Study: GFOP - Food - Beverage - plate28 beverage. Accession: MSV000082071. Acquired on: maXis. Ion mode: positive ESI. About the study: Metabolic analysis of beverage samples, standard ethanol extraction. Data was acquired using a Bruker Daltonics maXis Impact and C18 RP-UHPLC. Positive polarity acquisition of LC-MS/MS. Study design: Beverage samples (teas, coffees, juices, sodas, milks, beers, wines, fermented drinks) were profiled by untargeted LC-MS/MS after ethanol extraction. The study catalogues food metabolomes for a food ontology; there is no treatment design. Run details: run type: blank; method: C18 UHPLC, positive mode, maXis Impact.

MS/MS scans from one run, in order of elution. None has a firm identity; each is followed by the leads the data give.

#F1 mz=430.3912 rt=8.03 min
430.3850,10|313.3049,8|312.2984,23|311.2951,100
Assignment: Tentatively bis(2-hydroxyethyl)-methyl-(2-octadecanoyloxyethyl)azanium, CCCCCCCCCCCCCCCCCC(=O)OCC[N+](C)(CCO)CCO or a related isomer (C25H52NO4, [M]+).
Ranked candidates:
bis(2-hydroxyethyl)-methyl-(2-octadecanoyloxyethyl)azanium, CCCCCCCCCCCCCCCCCC(=O)OCC[N+](C)(CCO)CCO as [M]+ (0.62)
2-(2-prop-2-enoxyethoxy)ethyl octadecanoate, C=CCOCCOCCOC(=O)CCCCCCCCCCCCCCCCC as [M+NH4]+ (0.04)
2-[2-[2-(methylamino)ethoxy]ethoxy]ethyl octadecanoate, CCCCCCCCCCCCCCCCCC(=O)OCCOCCOCCNC as [M+H]+ (0.03)
something else (0.31)
Peak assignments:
430.3850: C25H52NO4+ precursor
311.2951: C20H39O2+

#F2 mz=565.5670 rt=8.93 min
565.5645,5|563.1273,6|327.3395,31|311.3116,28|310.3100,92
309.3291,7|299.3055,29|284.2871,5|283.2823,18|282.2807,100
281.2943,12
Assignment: Tentatively N-[2-(hexadecanoylamino)ethyl]octadecanamide, CCCCCCCCCCCCCCCCCC(=O)NCCNC(=O)CCCCCCCCCCCCCCC or a related isomer (C36H72N2O2, [M+H]+). Class: Fatty Acyls.
Ranked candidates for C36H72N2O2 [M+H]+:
N-[2-(hexadecanoylamino)ethyl]octadecanamide, CCCCCCCCCCCCCCCCCC(=O)NCCNC(=O)CCCCCCCCCCCCCCC (0.52)
something else (0.48)
Peak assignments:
565.5645: C36H73N2O2+ precursor
327.3395: C20H43N2O+
310.3100: C20H40NO+
309.3291: C20H41N2+
299.3055: C18H39N2O+
282.2807: C18H36NO+
281.2943: C18H37N2+

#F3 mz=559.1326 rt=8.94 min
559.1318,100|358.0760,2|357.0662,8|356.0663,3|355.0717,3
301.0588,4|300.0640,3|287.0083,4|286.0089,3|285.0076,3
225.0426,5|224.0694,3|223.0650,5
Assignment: Reads as siloxane background ion. This scan alone may not settle the call.

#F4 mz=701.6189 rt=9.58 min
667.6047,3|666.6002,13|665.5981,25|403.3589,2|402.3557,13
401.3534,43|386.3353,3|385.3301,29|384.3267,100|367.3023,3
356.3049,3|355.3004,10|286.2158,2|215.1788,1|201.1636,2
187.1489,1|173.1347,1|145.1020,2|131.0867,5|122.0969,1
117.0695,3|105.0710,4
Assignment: Ion formula probably C44H81N2O4+. Class: Fatty Acyls.
Ranked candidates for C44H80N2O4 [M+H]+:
CCCCCCC(O)CCCCCCCCCCC(=O)NCc1cccc(CNC(=O)CCCCCCCCCCC(O)CCCCCC)c1 (0.28)
CCCCCCC(O)CCCCCCCCCCC(=O)NCc1ccc(CNC(=O)CCCCCCCCCCC(O)CCCCCC)cc1 (0.17)
CCCCCCCC(O)CCCCCCCCCC(=O)NCc1cccc(CNC(=O)CCCCCCCCCC(O)CCCCCCC)c1 (0.03)
something else (0.52)
Peak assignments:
665.5981: C44H77N2O2+ (2 H2O lost)
401.3534: C26H45N2O+
384.3267: C26H42NO+
355.3004: C25H39O+
131.0867: C10H11+
105.0710: C8H9+

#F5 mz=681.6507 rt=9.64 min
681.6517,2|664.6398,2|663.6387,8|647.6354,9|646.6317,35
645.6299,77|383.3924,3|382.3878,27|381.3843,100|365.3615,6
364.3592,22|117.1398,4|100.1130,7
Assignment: Tentatively CCCCCCC(O)CCCCCCCCCCC(=O)NCCCCCCNC(=O)CCCCCCCCCCC(O)CCCCCC or a related isomer (C42H84N2O4, [M+H]+). Class: Fatty Acyls.
Ranked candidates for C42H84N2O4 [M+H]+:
CCCCCCC(O)CCCCCCCCCCC(=O)NCCCCCCNC(=O)CCCCCCCCCCC(O)CCCCCC (0.51)
CCCCCCCCC(O)CCCCCCCCC(=O)NCCCCCCNC(=O)CCCCCCCCC(O)CCCCCCCC (0.04)
something else (0.45)
Peak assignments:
681.6517: C42H85N2O4+ precursor
663.6387: C42H83N2O3+ (H2O lost)
645.6299: C42H81N2O2+ (2 H2O lost)
381.3843: C24H49N2O+
364.3592: C24H46NO+
100.1130: C6H14N+

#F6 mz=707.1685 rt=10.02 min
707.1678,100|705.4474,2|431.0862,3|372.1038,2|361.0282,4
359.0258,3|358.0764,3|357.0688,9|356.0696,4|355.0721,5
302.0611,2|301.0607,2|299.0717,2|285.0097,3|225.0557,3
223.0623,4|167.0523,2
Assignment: Reads as siloxane background ion. This scan alone may not settle the call.

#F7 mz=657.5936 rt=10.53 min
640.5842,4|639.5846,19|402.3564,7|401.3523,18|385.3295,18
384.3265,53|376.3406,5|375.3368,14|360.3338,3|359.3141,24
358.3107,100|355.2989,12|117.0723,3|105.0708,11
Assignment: Ion formula probably C42H77N2O3+.
Peak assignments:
639.5846: C42H75N2O2+ (H2O lost)
401.3523: C26H45N2O+
384.3265: C26H42NO+
375.3368: C24H43N2O+
358.3107: C24H40NO+
355.2989: C25H39O+
105.0708: C8H9+

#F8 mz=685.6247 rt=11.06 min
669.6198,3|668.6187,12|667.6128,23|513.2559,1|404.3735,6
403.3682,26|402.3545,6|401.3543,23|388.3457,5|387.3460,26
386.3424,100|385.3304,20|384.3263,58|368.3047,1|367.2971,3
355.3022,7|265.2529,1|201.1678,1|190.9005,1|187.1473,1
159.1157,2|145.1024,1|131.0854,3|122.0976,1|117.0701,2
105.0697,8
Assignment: Ion formula probably C44H81N2O3+.
Ranked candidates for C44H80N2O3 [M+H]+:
CCCCCCCCCCCCCCCCCC(=O)NCc1cccc(CNC(=O)CCCCCCCCCCC(O)CCCCCC)c1 (0.26)
something else (0.74)
Peak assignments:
668.6187: C44H80N2O2+•
667.6128: C44H79N2O2+ (H2O lost)
403.3682: C26H47N2O+
401.3543: C26H45N2O+
386.3424: C26H44NO+
384.3263: C26H42NO+
355.3022: C25H39O+
105.0697: C8H9+

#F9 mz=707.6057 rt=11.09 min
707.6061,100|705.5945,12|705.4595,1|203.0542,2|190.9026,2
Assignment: Ion formula probably C44H84ClN2S+. This scan alone may not settle the call.

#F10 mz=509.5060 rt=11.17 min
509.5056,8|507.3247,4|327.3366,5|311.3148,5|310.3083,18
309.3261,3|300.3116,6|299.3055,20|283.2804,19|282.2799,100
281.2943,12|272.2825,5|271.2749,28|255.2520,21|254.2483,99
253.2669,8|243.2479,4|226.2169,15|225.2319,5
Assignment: Tentatively N-[2-(tetradecanoylamino)ethyl]hexadecanamide, CCCCCCCCCCCCCCCC(=O)NCCNC(=O)CCCCCCCCCCCCC or a related isomer (C32H64N2O2, [M+H]+). Class: Fatty Acyls.
Ranked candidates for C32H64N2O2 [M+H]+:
N-[2-(tetradecanoylamino)ethyl]hexadecanamide, CCCCCCCCCCCCCCCC(=O)NCCNC(=O)CCCCCCCCCCCCC (0.50)
something else (0.50)
Peak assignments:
509.5056: C32H65N2O2+ precursor
327.3366: C20H43N2O+
299.3055: C18H39N2O+
282.2799: C18H36NO+
281.2943: C18H37N2+
271.2749: C16H35N2O+
254.2483: C16H32NO+
226.2169: C14H28NO+
225.2319: C14H29N2+

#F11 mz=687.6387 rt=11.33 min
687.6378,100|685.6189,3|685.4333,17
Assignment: The ion is C42H84N2NaO3+. This ion alone may not settle the call.

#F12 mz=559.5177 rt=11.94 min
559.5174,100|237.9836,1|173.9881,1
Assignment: The ion is C34H68N2NaO2+. This ion alone may not settle the call.

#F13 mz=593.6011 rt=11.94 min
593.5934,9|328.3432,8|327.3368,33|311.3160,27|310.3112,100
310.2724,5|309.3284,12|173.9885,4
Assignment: [M+H]+ of C38H76N2O2; probably CCCCCCCCCCCCCCCCCC(=O)NCCNC(=O)CCCCCCCCCCCCCCCCC or a near isomer. Class: Fatty Acyls.
Ranked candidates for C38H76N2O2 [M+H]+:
CCCCCCCCCCCCCCCCCC(=O)NCCNC(=O)CCCCCCCCCCCCCCCCC (0.75)
something else (0.25)
Peak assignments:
593.5934: C38H77N2O2+ precursor
327.3368: C20H43N2O+
310.3112: C20H40NO+
310.2724: C19H36NO2+
309.3284: C20H41N2+

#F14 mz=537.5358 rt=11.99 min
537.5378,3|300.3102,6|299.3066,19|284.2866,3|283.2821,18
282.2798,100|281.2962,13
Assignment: Tentatively N-[2-(hexadecanoylamino)ethyl]hexadecanamide, CCCCCCCCCCCCCCCC(=O)NCCNC(=O)CCCCCCCCCCCCCCC or a related isomer (C34H68N2O2, [M+H]+). Class: Fatty Acyls.
Ranked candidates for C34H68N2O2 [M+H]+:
N-[2-(hexadecanoylamino)ethyl]hexadecanamide, CCCCCCCCCCCCCCCC(=O)NCCNC(=O)CCCCCCCCCCCCCCC (0.68)
something else (0.32)
Peak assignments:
537.5378: C34H69N2O2+ precursor
299.3066: C18H39N2O+
282.2798: C18H36NO+
281.2962: C18H37N2+

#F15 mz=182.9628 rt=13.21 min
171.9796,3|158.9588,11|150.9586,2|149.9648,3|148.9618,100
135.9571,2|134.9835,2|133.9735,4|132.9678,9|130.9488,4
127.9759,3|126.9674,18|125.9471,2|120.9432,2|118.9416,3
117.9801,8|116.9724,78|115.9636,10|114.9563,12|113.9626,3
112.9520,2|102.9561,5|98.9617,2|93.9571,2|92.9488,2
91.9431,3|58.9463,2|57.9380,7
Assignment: Reads as inorganic or metal-containing ion.

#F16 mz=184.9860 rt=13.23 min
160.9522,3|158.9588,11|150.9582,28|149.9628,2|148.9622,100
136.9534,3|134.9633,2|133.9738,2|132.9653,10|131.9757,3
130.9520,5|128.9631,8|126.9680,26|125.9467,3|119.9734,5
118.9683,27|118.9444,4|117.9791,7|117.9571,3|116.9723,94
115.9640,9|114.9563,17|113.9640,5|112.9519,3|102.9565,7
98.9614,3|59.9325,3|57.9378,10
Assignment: Reads as inorganic or metal-containing ion.

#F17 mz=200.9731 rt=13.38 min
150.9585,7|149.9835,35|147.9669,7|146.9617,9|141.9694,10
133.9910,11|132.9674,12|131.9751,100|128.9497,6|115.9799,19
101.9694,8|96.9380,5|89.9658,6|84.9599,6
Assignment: Reads as inorganic or metal-containing ion.
